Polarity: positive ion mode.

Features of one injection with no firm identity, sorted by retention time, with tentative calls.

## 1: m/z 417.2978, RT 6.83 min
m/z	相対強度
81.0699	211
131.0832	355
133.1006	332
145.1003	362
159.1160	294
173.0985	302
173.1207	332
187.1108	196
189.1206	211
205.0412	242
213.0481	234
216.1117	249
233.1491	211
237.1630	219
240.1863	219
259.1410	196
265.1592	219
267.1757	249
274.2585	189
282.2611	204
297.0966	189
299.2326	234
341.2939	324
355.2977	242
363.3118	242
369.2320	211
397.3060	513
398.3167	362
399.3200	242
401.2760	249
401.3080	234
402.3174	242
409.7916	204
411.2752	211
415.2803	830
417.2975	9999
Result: Tentative composition C24H42NaO4+.

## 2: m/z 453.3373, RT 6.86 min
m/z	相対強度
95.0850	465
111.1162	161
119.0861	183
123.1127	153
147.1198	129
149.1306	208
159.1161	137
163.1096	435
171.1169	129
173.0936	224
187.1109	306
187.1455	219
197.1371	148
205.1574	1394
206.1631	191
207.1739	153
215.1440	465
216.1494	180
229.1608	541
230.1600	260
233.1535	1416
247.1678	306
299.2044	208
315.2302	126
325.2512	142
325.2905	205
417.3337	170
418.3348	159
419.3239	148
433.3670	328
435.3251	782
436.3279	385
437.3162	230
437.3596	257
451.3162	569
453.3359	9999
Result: Tentative composition C30H45O3+.

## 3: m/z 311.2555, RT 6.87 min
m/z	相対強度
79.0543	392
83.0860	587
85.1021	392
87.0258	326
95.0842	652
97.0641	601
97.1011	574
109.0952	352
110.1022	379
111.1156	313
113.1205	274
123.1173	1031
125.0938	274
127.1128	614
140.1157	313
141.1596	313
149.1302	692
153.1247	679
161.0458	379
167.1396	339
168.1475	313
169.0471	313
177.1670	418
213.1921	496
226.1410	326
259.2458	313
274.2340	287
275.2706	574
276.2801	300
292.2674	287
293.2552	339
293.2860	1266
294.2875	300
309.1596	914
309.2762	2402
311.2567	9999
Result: Tentative composition C17H36NaO3+. Another ion of the same compound would help confirm this.

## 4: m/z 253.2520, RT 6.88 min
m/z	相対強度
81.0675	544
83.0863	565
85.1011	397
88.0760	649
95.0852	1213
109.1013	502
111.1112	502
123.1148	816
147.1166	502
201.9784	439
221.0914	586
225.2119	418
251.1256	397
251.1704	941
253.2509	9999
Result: Tentative composition C17H33O+.

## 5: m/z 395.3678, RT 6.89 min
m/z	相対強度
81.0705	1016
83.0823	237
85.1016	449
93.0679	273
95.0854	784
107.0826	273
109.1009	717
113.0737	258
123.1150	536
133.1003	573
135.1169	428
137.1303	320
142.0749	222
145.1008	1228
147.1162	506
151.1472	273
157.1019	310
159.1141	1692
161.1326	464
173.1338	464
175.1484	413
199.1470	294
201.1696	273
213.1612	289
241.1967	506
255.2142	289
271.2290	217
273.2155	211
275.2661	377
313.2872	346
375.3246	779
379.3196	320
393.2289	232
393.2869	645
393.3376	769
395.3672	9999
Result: Tentative composition C29H47+.

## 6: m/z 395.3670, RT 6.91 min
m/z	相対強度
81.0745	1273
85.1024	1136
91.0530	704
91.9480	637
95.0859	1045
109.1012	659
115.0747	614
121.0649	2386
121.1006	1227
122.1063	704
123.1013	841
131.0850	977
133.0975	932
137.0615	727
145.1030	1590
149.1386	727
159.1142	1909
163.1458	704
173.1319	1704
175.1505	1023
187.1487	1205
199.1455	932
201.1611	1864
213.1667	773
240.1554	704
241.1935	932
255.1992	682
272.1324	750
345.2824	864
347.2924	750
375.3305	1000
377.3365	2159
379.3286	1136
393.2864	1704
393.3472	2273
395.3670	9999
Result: Tentative composition C29H47+. A better scan would help confirm this.

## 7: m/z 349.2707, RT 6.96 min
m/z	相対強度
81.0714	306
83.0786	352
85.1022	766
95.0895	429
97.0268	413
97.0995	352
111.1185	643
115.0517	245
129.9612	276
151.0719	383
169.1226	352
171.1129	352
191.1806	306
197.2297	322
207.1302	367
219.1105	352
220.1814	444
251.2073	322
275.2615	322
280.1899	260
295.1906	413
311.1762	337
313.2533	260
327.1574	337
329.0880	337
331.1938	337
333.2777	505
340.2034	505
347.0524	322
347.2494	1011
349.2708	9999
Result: Ion formula C20H38NaO3+; adduct and structure open. Another ion of the same compound would help confirm this.

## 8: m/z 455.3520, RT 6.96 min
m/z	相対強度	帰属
95.0859	1207	C7H11+
109.1001	676	C8H13+
121.1002	694	C9H13+
123.1140	1014
135.1158	410	C10H15+
167.1079	579
181.1225	748	C11H17O2+
187.1493	754
191.1791	507	C14H23+
199.1328	646	C11H19O3+
231.2085	579
243.2132	410
245.2268	3247	C18H29+
246.2298	1219
253.1930	525
269.2270	706	C20H29+
299.2076	453
325.2894	9999	C24H37+
326.2955	1798
327.2945	422
369.3086	477
383.2906	417
395.3271	911
409.3419	972
410.3532	670
411.3261	1599	C28H43O2+ loss of C2H4O
417.3271	507
437.3438	3156
438.3447	435
439.3519	1460
453.3421	1913
455.3509	6684	precursor
Result: C30H47O3+; most likely C30H46O3 as [M+H]+. No structure assigned. (p = 0.78)

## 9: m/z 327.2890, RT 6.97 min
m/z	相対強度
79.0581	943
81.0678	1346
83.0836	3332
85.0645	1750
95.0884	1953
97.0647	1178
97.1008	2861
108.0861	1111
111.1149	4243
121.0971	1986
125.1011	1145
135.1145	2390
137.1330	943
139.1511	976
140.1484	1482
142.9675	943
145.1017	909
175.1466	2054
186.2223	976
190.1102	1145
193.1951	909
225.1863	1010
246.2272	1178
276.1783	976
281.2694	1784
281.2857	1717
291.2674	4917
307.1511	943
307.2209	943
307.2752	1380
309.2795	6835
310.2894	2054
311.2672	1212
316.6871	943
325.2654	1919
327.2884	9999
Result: Ion formula C20H39O3+; adduct and structure open.

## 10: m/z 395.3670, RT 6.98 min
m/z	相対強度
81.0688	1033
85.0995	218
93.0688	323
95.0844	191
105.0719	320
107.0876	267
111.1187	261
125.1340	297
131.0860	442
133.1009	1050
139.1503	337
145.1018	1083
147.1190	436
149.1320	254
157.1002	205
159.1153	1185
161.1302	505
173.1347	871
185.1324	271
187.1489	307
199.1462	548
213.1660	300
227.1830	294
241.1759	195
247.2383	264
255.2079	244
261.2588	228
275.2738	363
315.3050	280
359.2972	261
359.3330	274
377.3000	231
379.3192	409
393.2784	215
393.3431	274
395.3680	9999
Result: Ion formula C29H47+; adduct and structure open. A better scan would help confirm this.

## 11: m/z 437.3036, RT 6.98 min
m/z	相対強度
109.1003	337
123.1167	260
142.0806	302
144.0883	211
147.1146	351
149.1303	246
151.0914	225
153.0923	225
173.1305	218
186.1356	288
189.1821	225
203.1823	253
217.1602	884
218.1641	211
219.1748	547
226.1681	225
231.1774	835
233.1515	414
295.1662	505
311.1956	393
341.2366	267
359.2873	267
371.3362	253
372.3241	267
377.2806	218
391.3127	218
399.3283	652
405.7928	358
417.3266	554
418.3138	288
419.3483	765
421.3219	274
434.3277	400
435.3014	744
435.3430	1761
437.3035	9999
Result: Tentative composition C29H41O3+. May be an in-source fragment.

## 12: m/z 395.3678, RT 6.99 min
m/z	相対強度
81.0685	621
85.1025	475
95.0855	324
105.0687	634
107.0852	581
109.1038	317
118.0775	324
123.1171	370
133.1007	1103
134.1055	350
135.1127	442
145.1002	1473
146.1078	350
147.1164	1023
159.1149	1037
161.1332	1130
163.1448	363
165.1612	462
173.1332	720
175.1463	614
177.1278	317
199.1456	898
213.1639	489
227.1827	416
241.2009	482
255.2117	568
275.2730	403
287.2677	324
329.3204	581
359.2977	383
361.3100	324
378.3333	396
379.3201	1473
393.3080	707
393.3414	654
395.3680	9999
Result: Ion formula C29H47+; adduct and structure open. A better scan would help confirm this.

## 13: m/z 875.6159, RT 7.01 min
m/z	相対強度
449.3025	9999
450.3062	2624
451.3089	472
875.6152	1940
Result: Tentative composition C56H84NaO6+. (p = 0.82)

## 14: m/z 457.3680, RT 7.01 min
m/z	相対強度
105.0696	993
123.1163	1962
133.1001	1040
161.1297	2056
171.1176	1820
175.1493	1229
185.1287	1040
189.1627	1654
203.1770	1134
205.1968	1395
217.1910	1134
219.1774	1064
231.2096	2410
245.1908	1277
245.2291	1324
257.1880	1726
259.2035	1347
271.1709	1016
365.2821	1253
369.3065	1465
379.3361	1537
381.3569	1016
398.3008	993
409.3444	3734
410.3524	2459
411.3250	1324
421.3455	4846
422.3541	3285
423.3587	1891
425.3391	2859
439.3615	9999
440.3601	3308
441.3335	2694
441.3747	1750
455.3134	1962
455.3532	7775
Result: Ion formula C30H49O3+; adduct and structure open.

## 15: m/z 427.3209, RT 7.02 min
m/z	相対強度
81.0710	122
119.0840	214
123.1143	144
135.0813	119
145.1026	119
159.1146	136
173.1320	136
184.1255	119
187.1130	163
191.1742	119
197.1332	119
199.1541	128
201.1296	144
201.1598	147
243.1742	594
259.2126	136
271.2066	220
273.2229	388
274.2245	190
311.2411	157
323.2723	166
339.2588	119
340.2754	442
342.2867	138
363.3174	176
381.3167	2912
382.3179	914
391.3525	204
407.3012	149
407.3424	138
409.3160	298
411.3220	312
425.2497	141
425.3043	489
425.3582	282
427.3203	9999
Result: Tentative composition C28H43O3+.

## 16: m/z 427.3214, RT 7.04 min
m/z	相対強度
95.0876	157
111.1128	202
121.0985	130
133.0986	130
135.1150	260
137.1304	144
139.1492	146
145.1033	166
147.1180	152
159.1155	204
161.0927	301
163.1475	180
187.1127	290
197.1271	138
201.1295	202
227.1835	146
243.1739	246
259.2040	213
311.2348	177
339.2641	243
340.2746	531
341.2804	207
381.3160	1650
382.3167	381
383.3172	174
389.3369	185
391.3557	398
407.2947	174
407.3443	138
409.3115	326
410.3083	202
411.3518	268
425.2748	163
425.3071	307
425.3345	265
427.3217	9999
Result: Ion formula C28H43O3+; adduct and structure open.
